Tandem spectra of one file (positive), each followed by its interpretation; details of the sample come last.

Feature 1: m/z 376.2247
(120.081,1.000) [C8H10N+]
(217.136,0.501) [C10H21N2OS+]
(172.115,0.482) [C9H18NS+]
(263.138,0.432)
(86.097,0.399) [C5H12N+]
(104.053,0.173) [C4H10NS+]
(110.068,0.163)
(70.067,0.141)
(121.083,0.139)
(116.071,0.137) [C5H10NO2+]
(185.165,0.125) [C10H21N2O+]
(105.070,0.122) [C8H9+]
(169.103,0.120) [C10H17S+]
(218.141,0.119)
Interpretation: Ion formula probably C17H34N3O4S+. A better scan would help confirm this. Estimated probability 0.72. Retention 3.6 min.

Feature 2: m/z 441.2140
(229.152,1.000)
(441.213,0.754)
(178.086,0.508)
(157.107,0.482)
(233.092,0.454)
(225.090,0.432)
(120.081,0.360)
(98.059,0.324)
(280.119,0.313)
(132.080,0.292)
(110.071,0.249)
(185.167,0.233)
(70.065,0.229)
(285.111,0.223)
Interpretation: Tentative formulas, best first: C23H29N4O5+ (83% of fragment height). Small ions: 120.081 C8H10N+, 70.065 C4H8N+. Retention 3.6 min.

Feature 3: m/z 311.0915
(247.075,1.000) [C17H11O2+ (CH2O2 + H2O lost)]
(219.080,0.325) [C16H11O+ (C2H4O4 lost)]
(237.090,0.187) [C16H13O2+ (C2H2O3 lost)]
(140.070,0.182)
(107.049,0.163) [C7H7O+]
(263.069,0.136) [C17H11O3+ (CH4O2 lost)]
(265.084,0.123) [C17H13O3+ (CH2O2 lost)]
(235.073,0.110) [C16H11O2+ (C2H4O3 lost)]
(221.095,0.099) [C16H13O+ (C2H2O4 lost)]
(248.080,0.093)
(112.075,0.091)
(145.064,0.091) [C10H9O+]
(228.047,0.090)
(191.082,0.090)
Interpretation: Ion C18H15O5+, likely [M+H]+ of C18H14O5; structure open. Estimated probability 0.83. Retention 3.6 min.

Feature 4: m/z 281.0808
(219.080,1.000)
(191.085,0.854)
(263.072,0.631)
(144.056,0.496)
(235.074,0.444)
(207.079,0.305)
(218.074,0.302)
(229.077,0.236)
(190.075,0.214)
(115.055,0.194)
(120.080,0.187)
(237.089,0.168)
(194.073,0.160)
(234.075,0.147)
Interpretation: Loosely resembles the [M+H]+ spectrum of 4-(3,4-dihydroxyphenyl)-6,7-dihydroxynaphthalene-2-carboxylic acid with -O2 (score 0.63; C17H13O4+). Losses from the precursor: CO2 to 237.089, CH2O2 to 235.074, C2H2O3 to 207.079. Retention 3.6 min.

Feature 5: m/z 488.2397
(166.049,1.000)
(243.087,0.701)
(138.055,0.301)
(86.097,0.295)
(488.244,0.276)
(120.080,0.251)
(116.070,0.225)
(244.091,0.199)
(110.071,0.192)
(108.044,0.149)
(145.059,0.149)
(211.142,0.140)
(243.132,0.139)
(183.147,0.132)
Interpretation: Tentative formulas, best first: C25H34N3O7+ (92% of fragment height). Small ions: 116.070 C5H10NO2+, 86.097 C5H12N+. Retention 3.6 min.

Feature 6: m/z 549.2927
(146.081,1.000) [C6H12NO3+]
(259.165,0.839) [C12H23N2O4+]
(263.139,0.442) [C14H19N2O3+]
(287.160,0.354) [C13H23N2O5+]
(116.070,0.301) [C5H10NO2+]
(120.080,0.224) [C8H10N+]
(100.076,0.148) [C5H10NO+]
(260.168,0.129)
(239.175,0.111) [C13H23N2O2+]
(147.084,0.086)
(264.142,0.082)
(288.162,0.055)
(267.170,0.050) [C14H23N2O3+]
(86.096,0.046) [C5H12N+]
Interpretation: Ion formula probably C27H41N4O8+. Estimated probability 0.63. Retention 3.7 min.

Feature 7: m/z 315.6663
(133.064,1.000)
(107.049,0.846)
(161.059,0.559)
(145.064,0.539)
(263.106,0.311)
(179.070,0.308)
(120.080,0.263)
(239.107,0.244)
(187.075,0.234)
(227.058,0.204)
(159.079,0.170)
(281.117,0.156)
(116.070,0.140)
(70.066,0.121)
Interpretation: Small ions: 70.066 C4H8N+. Retention 3.7 min.

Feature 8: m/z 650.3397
(247.128,1.000) [C10H19N2O5+]
(360.213,0.528)
(388.208,0.253)
(263.138,0.250) [C14H19N2O3+]
(274.139,0.158) [C11H20N3O5+]
(229.119,0.151) [C10H17N2O4+]
(100.075,0.150) [C5H10NO+]
(213.158,0.134) [C11H21N2O2+]
(342.203,0.130)
(250.127,0.119)
(361.217,0.117)
(248.134,0.109)
(116.070,0.102) [C5H10NO2+]
(120.081,0.102) [C8H10N+]
Interpretation: Ion C31H48N5O10+, likely [M+H]+ of C31H47N5O10; structure open. Estimated probability 0.80. Retention 3.7 min.

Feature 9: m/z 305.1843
(144.137,1.000) [C8H18NO+]
(180.102,0.936) [C10H14NO2+]
(146.095,0.237) [C10H12N+]
(120.080,0.208) [C8H10N+]
(138.091,0.207) [C8H12NO+]
(124.075,0.148) [C7H10NO+]
(83.085,0.125) [C6H11+]
(145.142,0.123)
(133.100,0.106) [C10H13+]
(126.128,0.106) [C8H16N+]
(110.095,0.105) [C7H12N+]
(192.100,0.104) [C11H14NO2+]
(143.085,0.101) [C11H11+]
(110.070,0.092)
Interpretation: Ion formula probably C17H25N2O3+. A better scan would help confirm this. Estimated probability 0.77. Retention 3.7 min.

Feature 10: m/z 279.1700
(120.080,1.000) [C8H10N+]
(103.054,0.127) [C8H7+]
(121.084,0.124)
(198.045,0.096)
(79.054,0.083) [C6H7+]
(121.100,0.066) [C9H13+]
(86.096,0.060) [C5H12N+]
(145.098,0.055) [C6H13N2O2+]
(84.080,0.055) [C5H10N+]
(119.084,0.052) [C9H11+]
(107.085,0.051) [C8H11+]
(135.114,0.048)
(91.053,0.047) [C7H7+]
(93.071,0.044) [C7H9+]
Interpretation: Tentatively 2-[[(2S)-2-amino-3-phenylpropanoyl]amino]hexanoic acid, CCCCC(NC(=O)C(N)Cc1ccccc1)C(=O)O or a related isomer (C15H22N2O3, [M+H]+). Estimated probability 0.52. Retention 3.7 min.

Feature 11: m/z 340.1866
(164.070,1.000) [C9H10NO2+]
(181.096,1.000) [C9H13N2O2+]
(323.159,0.604) [C16H23N2O5+ (NH3 lost)]
(165.068,0.350) [C13H9+]
(136.075,0.322) [C8H10NO+]
(340.186,0.244) [precursor]
(138.090,0.236) [C8H12NO+]
(277.153,0.194) [C15H21N2O3+ (CH5NO2 lost)]
(324.162,0.139)
(294.183,0.131) [C15H24N3O3+ (CH2O2 lost)]
(137.077,0.106)
(95.086,0.100) [C7H11+]
(296.164,0.096)
(182.095,0.084) [C13H12N+]
Interpretation: Ion formula probably C16H26N3O5+. A better scan would help confirm this. Estimated probability 0.78. Retention 3.8 min.

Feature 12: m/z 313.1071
(267.101,1.000) [C17H15O3+ (CH2O2 lost)]
(249.091,0.795) [C17H13O2+ (CH2O2 + H2O lost)]
(107.049,0.683) [C7H7O+]
(225.090,0.568) [C15H13O2+ (C3H4O3 lost)]
(277.085,0.537) [C18H13O3+ (2 H2O lost)]
(221.095,0.529) [C16H13O+ (C2H4O4 lost)]
(295.096,0.417) [C18H15O4+ (H2O lost)]
(231.080,0.320) [C17H11O+ (CH6O4 lost)]
(173.059,0.241) [C11H9O2+]
(207.080,0.231) [C15H11O+]
(253.086,0.192) [C16H13O3+ (C2H4O2 lost)]
(145.064,0.146) [C10H9O+]
(210.066,0.132)
(268.104,0.123)
Interpretation: Ion C18H17O5+, likely [M+H]+ of C18H16O5; structure open. Estimated probability 0.89. Retention 3.8 min.

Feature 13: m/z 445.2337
(250.144,1.000) [C14H20NO3+]
(137.059,0.743) [C8H9O2+]
(267.171,0.654) [C14H23N2O3+]
(140.070,0.320) [C7H10NO2+]
(253.155,0.317) [C13H21N2O3+]
(251.148,0.255)
(445.236,0.136) [precursor]
(179.069,0.131) [C10H11O3+]
(120.080,0.126) [C8H10N+]
(185.090,0.126) [C8H13N2O3+]
(168.065,0.122) [C8H10NO3+]
(124.075,0.112) [C7H10NO+]
(209.130,0.106) [C11H17N2O2+]
(268.172,0.094)
Interpretation: Tentatively JBIR-94, COc1cc(CCC(=O)NCCCCNC(=O)CCc2ccc(O)c(OC)c2)ccc1O or a related isomer (C24H32N2O6, [M+H]+). Estimated probability 0.50. Retention 3.9 min.
Candidates for C24H32N2O6 [M+H]+, with the chance of each: JBIR-94, COc1cc(CCC(=O)NCCCCNC(=O)CCc2ccc(O)c(OC)c2)ccc1O: 40%; none of these: 60%

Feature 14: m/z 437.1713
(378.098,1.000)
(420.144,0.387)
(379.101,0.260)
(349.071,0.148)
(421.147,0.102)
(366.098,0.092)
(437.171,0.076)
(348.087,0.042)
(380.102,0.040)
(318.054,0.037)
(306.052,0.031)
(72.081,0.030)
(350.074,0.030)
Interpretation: Tentative formulas, best first: C24H25N2O6+ (91% of fragment height); C16H29N4O8S+ (100% of fragment height). Under C24H25N2O6+: assigned ions: 420.144 C24H22NO6+, 378.098 C21H16NO6+, 366.098 C20H16NO6+, 349.071 C20H13O6+, 348.087 C20H14NO5+. Losses from the precursor: NH3 to 420.144, C3H9N to 378.098. Retention 3.9 min.

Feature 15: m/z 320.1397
(257.107,1.000) [C18H13N2+ (CH5NO2 lost)]
(318.206,0.634)
(258.111,0.211)
(243.091,0.153) [C17H11N2+ (C2H7NO2 lost)]
(303.114,0.141) [C19H15N2O2+ (NH3 lost)]
(259.122,0.134) [C18H15N2+ (CH3NO2 lost)]
(256.097,0.106)
(164.071,0.102) [C9H10NO2+]
(285.104,0.081) [C19H13N2O+ (H2O + NH3 lost)]
(136.076,0.076) [C8H10NO+]
(216.136,0.071)
(245.107,0.070) [C17H13N2+ (C2H5NO2 lost)]
(244.097,0.064)
(108.081,0.061) [C7H10N+]
Interpretation: Ion C19H18N3O2+, likely [M+H]+ of C19H17N3O2; structure open. A better scan would help confirm this. Estimated probability 0.79. Retention 3.9 min.
Candidates for C19H17N3O2 [M+H]+, with the chance of each: 2-amino-3-[2-(1H-indol-3-yl)-1H-indol-3-yl]propanoic acid, NC(Cc1c(-c2c[nH]c3ccccc23)[nH]c2ccccc12)C(=O)O: 14%; none of these: 86%

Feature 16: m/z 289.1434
(147.080,1.000) [C10H11O+]
(163.075,0.270) [C10H11O2+]
(105.069,0.264) [C8H9+]
(107.049,0.229) [C7H7O+]
(91.053,0.188) [C7H7+]
(119.086,0.169) [C9H11+]
(131.084,0.169) [C10H11+]
(135.080,0.147) [C9H11O+]
(110.070,0.145)
(117.069,0.139) [C9H9+]
(159.118,0.132) [C12H15+]
(146.063,0.131)
(161.094,0.124) [C11H13O+]
(129.069,0.119) [C10H9+]
Interpretation: Ion C17H21O4+, likely [M+H]+ of C17H20O4; structure open. Estimated probability 0.73. Retention 3.9 min.

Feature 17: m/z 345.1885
(273.167,1.000)
(345.188,0.674) [precursor]
(267.206,0.214)
(274.170,0.169)
(130.065,0.088)
(204.175,0.080)
(121.100,0.072) [C9H13+]
(138.127,0.071)
(222.185,0.069)
(84.081,0.061)
(93.069,0.057) [C7H9+]
(135.117,0.052) [C10H15+]
(277.216,0.052)
(107.085,0.052) [C8H11+]
Interpretation: Tentatively CCCCOCCOCCOCCOCCOCCC(=O)O or a related isomer (C15H30O7, [M+Na]+). A better scan would help confirm this. Estimated probability 0.50. Retention 3.9 min.
Candidates for C15H30O7 [M+Na]+, with the chance of each: CCCCOCCOCCOCCOCCOCCC(=O)O: 33%; none of these: 67%

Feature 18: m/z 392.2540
(120.081,1.000) [C8H10N+]
(344.114,0.296)
(359.270,0.211)
(271.169,0.207) [C18H23O2+]
(377.276,0.199)
(253.156,0.188)
(147.079,0.187) [C10H11O+]
(121.101,0.178) [C9H13+]
(233.164,0.177) [C14H21N2O+]
(109.100,0.173) [C8H13+]
(243.174,0.169) [C17H23O+]
(107.084,0.160) [C8H11+]
(201.089,0.157)
(116.069,0.154) [C5H10NO2+]
Interpretation: Tentatively Leu-Leu-Phe, CC(C)CC(N)C(=O)NC(CC(C)C)C(=O)NC(Cc1ccccc1)C(=O)O or a related isomer (C21H33N3O4, [M+H]+). A better scan would help confirm this. Estimated probability 0.51. Retention 3.9 min.
Candidates for C21H33N3O4 [M+H]+, with the chance of each: Leu-Phe-Leu, CC(C)CC(N)C(=O)NC(Cc1ccccc1)C(=O)NC(CC(C)C)C(=O)O: 9%; Leu-Leu-Phe, CC(C)CC(N)C(=O)NC(CC(C)C)C(=O)NC(Cc1ccccc1)C(=O)O: 5%; Leu-Phe-Ile, CCC(C)C(NC(=O)C(Cc1ccccc1)NC(=O)C(N)CC(C)C)C(=O)O: 3%; none of these: 83%

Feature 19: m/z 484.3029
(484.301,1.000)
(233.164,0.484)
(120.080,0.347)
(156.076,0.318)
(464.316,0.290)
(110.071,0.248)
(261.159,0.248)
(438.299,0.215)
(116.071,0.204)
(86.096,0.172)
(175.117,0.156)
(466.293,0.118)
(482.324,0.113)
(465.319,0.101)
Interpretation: Tentative formulas, best first: C24H42N3O7+ (77% of fragment height). Losses from the precursor: H2O to 466.293, CH2O2 to 438.299. Small ions: 116.071 C5H10NO2+, 86.096 C5H12N+. Retention 3.9 min.

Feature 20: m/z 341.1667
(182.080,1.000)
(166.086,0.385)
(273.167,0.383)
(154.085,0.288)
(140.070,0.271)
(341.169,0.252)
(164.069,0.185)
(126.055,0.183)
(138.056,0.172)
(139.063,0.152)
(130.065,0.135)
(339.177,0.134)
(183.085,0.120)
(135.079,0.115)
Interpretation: Small ions: 130.065 C9H8N+. Retention 4.0 min.

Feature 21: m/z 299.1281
(133.064,1.000) [C9H9O+]
(107.049,0.595) [C7H7O+]
(105.069,0.305) [C8H9+]
(145.064,0.271) [C10H9O+]
(149.060,0.264) [C9H9O2+]
(123.079,0.163) [C8H11O+]
(180.107,0.156)
(245.093,0.149) [C18H13O+ (3 H2O lost)]
(130.064,0.148)
(145.101,0.133) [C11H13+]
(131.083,0.129)
(235.111,0.115) [C17H15O+ (CH2O2 + H2O lost)]
(263.107,0.104) [C18H15O2+ (2 H2O lost)]
(147.080,0.100) [C10H11O+]
Interpretation: Likely Enterolactone, O=C1OCC(Cc2cccc(O)c2)C1Cc1cccc(O)c1 (C18H18O4, [M+H]+). Estimated probability 0.82. Retention 4.0 min.
Candidates for C18H18O4 [M+H]+, with the chance of each: Enterolactone, O=C1OCC(Cc2cccc(O)c2)C1Cc1cccc(O)c1: 82%; none of these: 18%

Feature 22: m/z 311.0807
(156.076,1.000) [C6H10N3O2+]
(108.044,0.421) [C6H6NO+]
(156.011,0.401) [C6H6NO2S+]
(92.049,0.189) [C6H6N+]
(311.080,0.153) [precursor]
(245.103,0.123) [C12H13N4O2+ (H2O2S lost)]
(154.061,0.114) [C6H8N3O2+]
(173.058,0.102)
(218.022,0.089) [C6H8N3O4S+ (C6H7N lost)]
(155.068,0.070)
(157.079,0.059)
(230.080,0.052)
(141.053,0.049) [C7H9O3+]
(127.050,0.042) [C5H7N2O2+]
Interpretation: Likely Sulfadimethoxine, COc1cc(NS(=O)(=O)c2ccc(N)cc2)nc(OC)n1 (C12H14N4O4S, [M+H]+). Estimated probability 0.79. Retention 4.0 min.
Candidates for C12H14N4O4S [M+H]+, with the chance of each: Sulfadimethoxine, COc1cc(NS(=O)(=O)c2ccc(N)cc2)nc(OC)n1: 79%; sulphamoprine, COc1cc(OC)nc(NS(=O)(=O)c2ccc(N)cc2)n1: 9%; Sulfadoxine, COc1ncnc(NS(=O)(=O)c2ccc(N)cc2)c1OC: 5%; none of these: 7%

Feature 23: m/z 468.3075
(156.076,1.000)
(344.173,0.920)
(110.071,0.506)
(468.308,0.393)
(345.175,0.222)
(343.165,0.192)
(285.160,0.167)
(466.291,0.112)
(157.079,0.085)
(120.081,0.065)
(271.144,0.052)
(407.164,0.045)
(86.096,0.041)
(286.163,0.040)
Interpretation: Ion formula probably C24H42N3O6+. A better scan would help confirm this. Retention 4.0 min.

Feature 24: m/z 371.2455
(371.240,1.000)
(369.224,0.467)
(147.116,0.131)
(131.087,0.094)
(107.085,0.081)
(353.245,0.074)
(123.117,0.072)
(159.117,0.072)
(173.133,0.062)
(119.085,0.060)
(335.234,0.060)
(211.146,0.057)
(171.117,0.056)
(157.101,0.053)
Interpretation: Small ions: 159.117 C12H15+, 157.101 C12H13+, 123.117 C9H15+. Retention 4.0 min.

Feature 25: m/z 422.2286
(229.154,1.000) [C11H21N2O3+]
(116.071,0.871) [C5H10NO2+]
(128.106,0.314) [C7H14NO+]
(211.144,0.305) [C11H19N2O2+]
(86.096,0.285) [C5H12N+]
(120.080,0.260) [C8H10N+]
(230.155,0.210)
(185.127,0.199) [C9H17N2O2+]
(353.246,0.144)
(145.099,0.131) [C11H13+]
(159.115,0.121) [C12H15+]
(143.082,0.118) [C6H11N2O2+]
(175.114,0.115)
(98.062,0.114)
Interpretation: Ion C21H32N3O6+, likely [M+H]+ of C21H31N3O6; structure open. Estimated probability 0.86. Retention 4.1 min.

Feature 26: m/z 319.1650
(166.087,1.000) [C9H12NO2+]
(148.075,0.782) [C9H10NO+]
(136.075,0.757) [C8H10NO+]
(108.080,0.735) [C7H10N+]
(150.090,0.707) [C9H12NO+]
(168.102,0.381) [C9H14NO2+]
(178.086,0.350) [C10H12NO2+]
(126.092,0.226) [C7H12NO+]
(194.081,0.220) [C10H12NO3+]
(151.075,0.187) [C9H11O2+]
(107.050,0.173) [C7H7O+]
(196.097,0.158) [C10H14NO3+]
(106.066,0.143) [C7H8N+]
(145.100,0.142) [C11H13+]
Interpretation: Ion C17H23N2O4+, likely [M+H]+ of C17H22N2O4; structure open. A better scan would help confirm this. Estimated probability 0.82. Retention 4.1 min.

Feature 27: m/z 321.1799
(150.091,1.000) [C9H12NO+]
(136.075,0.888) [C8H10NO+]
(108.081,0.817) [C7H10N+]
(168.101,0.766) [C9H14NO2+]
(178.086,0.441) [C10H12NO2+]
(126.090,0.361) [C7H12NO+]
(196.098,0.339) [C10H14NO3+]
(83.085,0.168) [C6H11+]
(109.085,0.137)
(148.076,0.133) [C9H10NO+]
(159.115,0.132)
(149.095,0.118) [C10H13O+]
(137.081,0.117)
(120.079,0.115) [C8H10N+]
Interpretation: Ion C17H25N2O4+, likely [M+H]+ of C17H24N2O4; structure open. Estimated probability 0.86. Retention 4.1 min.

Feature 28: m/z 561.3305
(192.102,1.000) [C11H14NO2+]
(305.185,0.485) [C17H25N2O3+]
(116.069,0.263) [C5H10NO2+]
(333.180,0.238) [C18H25N2O4+]
(271.165,0.143) [C13H23N2O4+]
(559.308,0.129)
(561.339,0.126)
(229.155,0.122) [C11H21N2O3+]
(263.137,0.116) [C14H19N2O3+]
(120.081,0.107) [C8H10N+]
(306.189,0.095)
(86.097,0.094) [C5H12N+]
(146.096,0.094) [C10H12N+]
(193.103,0.089)
Interpretation: Ion formula probably C29H45N4O7+. Estimated probability 0.62. Retention 4.2 min.

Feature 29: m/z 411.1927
(177.054,1.000) [C10H9O3+ feruloyl acylium]
(147.044,0.438) [C9H7O2+ coumaroyl acylium]
(145.028,0.420) [C9H5O2+]
(178.058,0.107)
(235.142,0.091) [C13H19N2O2+]
(117.033,0.079) [C8H5O+]
(409.220,0.066)
(149.059,0.050) [C9H9O2+]
(265.156,0.049)
(218.117,0.039)
(393.222,0.033)
(146.034,0.032)
(148.046,0.031)
Interpretation: Likely COc1cc(C=CC(=O)NCCCCNC(=O)C=Cc2ccc(O)cc2)ccc1O (C23H26N2O5, [M+H]+). Likely class: Cinnamic acids and derivatives. Estimated probability 0.71. Retention 4.2 min.
Candidates for C23H26N2O5 [M+H]+, with the chance of each: COc1cc(C=CC(=O)NCCCCNC(=O)C=Cc2ccc(O)cc2)ccc1O: 71%; Coumaroyl feruloylputrescine, COc1cc(C=CC(=O)N(CCCCN)C(=O)C=Cc2ccc(O)cc2)ccc1O: 4%; none of these: 25%

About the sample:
Sample origin: Mus musculus
MS platform: maXis
Preparation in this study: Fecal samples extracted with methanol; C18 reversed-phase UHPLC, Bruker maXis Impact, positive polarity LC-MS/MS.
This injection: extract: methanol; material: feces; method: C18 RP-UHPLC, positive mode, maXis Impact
Data set: SEED Mouse Fecal
MassIVE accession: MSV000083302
